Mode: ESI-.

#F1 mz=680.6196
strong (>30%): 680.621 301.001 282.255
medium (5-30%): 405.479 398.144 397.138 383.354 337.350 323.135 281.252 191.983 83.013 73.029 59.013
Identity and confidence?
No formula scored well. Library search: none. The spectrum may be mixed. It comes off at 554 s. Collision energy 40.

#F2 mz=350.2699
strong (>30%): 350.270 [precursor] 88.039 [C3H6NO2-]
weak (<5%): 300.973 215.271 215.234
What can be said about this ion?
Probably FA 18:2 amide of alanine, C21H37NO3, as [M-H]-. Estimated probability 0.82. It comes off at 553 s. Collision energy 40.

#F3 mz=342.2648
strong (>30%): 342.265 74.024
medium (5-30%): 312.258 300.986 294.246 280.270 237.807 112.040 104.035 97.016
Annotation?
No formula scored well. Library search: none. It comes off at 554 s. Collision energy 40.

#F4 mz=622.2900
strong (>30%): 300.997 215.068 102.957
medium (5-30%): 584.475 537.250 244.787 215.094 [C13H13NO2-•] 101.072
Annotation?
Tentative composition C27H51ClNNaO9P-. This ion alone may not settle the call. Estimated probability 0.51. It comes off at 549 s. Collision energy 40.

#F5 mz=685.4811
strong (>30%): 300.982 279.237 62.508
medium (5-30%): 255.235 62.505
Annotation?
Tentative composition C38H70O8P-. This scan alone may not settle the call. Some main peaks are unassigned, so the spectrum may be mixed. It comes off at 550 s. Collision energy 40.

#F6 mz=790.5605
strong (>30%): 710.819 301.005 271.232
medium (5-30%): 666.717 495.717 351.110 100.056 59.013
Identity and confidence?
Tentative composition C42H81NO10P-. It comes off at 549 s. Collision energy 40.

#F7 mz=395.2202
strong (>30%): 395.226 300.983 152.995 [C3H6O5P-] 78.958 [O3P-]
medium (5-30%): 377.286 190.930 146.939 131.046 114.019 113.035 102.948 96.969 [H2O4P-]
weak (<5%): 374.998 363.902 354.993 337.850 327.294 314.992 314.806 280.268 279.234 278.723 271.796 252.245 197.963 171.007 58.029
Best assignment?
Probably LPA 15:0, C18H37O7P, as [M-H]-. Estimated probability 0.74. It comes off at 554 s. Collision energy 40.

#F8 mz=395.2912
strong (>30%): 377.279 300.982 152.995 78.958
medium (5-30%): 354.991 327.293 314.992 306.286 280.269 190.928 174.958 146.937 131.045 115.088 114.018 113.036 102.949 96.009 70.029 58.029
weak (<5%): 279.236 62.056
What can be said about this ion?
No formula scored well. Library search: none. It comes off at 556 s. Collision energy 40.

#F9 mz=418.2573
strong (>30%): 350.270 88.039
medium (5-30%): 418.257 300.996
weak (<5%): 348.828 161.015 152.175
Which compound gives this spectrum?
Tentative composition C22H37NNaO5-. This ion alone may not settle the call. It comes off at 553 s. Collision energy 40.

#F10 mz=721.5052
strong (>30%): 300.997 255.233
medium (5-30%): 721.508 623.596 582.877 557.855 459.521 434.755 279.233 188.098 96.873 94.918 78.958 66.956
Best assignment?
Composition C38H74O10P-; not identified further. This scan alone may not settle the call. It comes off at 552 s. Collision energy 40.

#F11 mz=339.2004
strong (>30%): 163.112 [C11H15O-]
medium (5-30%): 339.199 [precursor] 183.011 [C8H7O3S-]
weak (<5%): 301.011 197.028 163.079
Identity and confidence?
C19H31O3S-; most likely C19H32O3S as [M-H]-. No structure assigned. Likely class: Benzene and substituted derivatives. Estimated probability 0.84. The spectrum may be mixed. It comes off at 556 s. Collision energy 40.
Structure candidates for C19H32O3S [M-H]-, most likely first: 4-tridecylbenzenesulfonic acid, CCCCCCCCCCCCCc1ccc(S(=O)(=O)O)cc1: 6%; 4-tridecan-3-ylbenzenesulfonic acid, CCCCCCCCCCC(CC)c1ccc(S(=O)(=O)O)cc1: 4%; 2-tridecylbenzenesulfonic acid, CCCCCCCCCCCCCc1ccccc1S(=O)(=O)O: 3%; none of these: 87%

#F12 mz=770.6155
strong (>30%): 590.551 300.993 119.034 [C4H7O4-] 89.023 [C3H5O3-] 71.013 [C3H3O2-] 59.013 [C2H3O2-]
medium (5-30%): 714.510 706.176 608.573 [C42H74NO-] 421.468 419.210 401.281 339.849 282.256 281.287 281.251 280.238 279.235 179.058 [C9H9NO3-•] 113.023 [C5H5O3-] 101.024 [C4H5O3-] 85.029 [C4H5O2-] 78.958 73.034 56.945
What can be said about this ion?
Probably HexCer 38:1;O3, C44H85NO9, as [M-H]-. Estimated probability 0.86. It comes off at 555 s. Collision energy 40.

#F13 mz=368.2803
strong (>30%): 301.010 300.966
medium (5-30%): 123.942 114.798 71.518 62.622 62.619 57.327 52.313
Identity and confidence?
Tentative composition C21H38NO4-. Some main peaks are unassigned, so the spectrum may be mixed. It comes off at 550 s. Collision energy 40.

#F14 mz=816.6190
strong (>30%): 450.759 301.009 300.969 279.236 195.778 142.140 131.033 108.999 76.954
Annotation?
Tentative composition C45H86NO11-. This ion alone may not settle the call. Some main peaks are unassigned, so the spectrum may be mixed. It comes off at 551 s. Collision energy 40.

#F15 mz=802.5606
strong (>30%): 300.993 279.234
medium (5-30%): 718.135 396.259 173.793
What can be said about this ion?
Composition C43H81NO10P-; not identified further. It comes off at 553 s. Collision energy 40.

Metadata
Organism or sample type: Triticum aestivum
Mass spectrometer: Thermo Q Exactive HF-X Orbitrap
Material: grain
Extract: 80% methanol
Strain: Zhoumai 22
Method: negative polarity, C18
Run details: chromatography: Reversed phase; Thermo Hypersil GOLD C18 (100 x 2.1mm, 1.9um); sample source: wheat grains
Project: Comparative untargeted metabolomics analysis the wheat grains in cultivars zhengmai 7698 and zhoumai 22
